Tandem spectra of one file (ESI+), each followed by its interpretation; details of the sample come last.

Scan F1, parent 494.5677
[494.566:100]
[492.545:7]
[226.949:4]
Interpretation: Likely inorganic or metal-containing ion. This scan alone may not settle the call. Retention time: 9.7 min.

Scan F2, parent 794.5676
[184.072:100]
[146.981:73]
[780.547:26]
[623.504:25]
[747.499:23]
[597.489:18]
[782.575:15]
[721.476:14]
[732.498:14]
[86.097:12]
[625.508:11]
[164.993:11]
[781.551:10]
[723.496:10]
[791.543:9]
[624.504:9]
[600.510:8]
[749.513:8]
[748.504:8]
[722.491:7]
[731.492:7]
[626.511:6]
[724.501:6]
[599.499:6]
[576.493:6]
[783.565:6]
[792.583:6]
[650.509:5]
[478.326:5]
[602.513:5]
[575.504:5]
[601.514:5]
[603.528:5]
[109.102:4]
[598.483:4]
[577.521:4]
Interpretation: Main product ions: 732.498 C42H71NO7P+, 721.476 C41H70O8P+, 184.072 C5H15NO4P+. Likely formula C45H80NO8P ([M+H]+, ion C45H81NO8P+). Class: Glycerophospholipids. Retention time: 10.1 min.

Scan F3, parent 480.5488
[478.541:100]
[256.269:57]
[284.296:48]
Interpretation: Composition C33H70N+; not identified further. This scan alone may not settle the call. Retention time: 10.2 min.

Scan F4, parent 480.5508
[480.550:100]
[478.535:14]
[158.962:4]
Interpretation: Composition C33H70N+; not identified further. Retention time: 10.9 min.

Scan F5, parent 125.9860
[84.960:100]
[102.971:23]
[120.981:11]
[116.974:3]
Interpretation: Likely calcium adduct ion: CaC3H4NO2+. Retention time: 12.3 min.

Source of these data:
Organism: Mus musculus
Acquired on: impact
Preparation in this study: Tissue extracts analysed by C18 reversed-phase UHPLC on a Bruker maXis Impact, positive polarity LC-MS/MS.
Sample metadata: material: vagina; method: C18 RP-UHPLC positive maXis Impact; treatment: GBS colonization
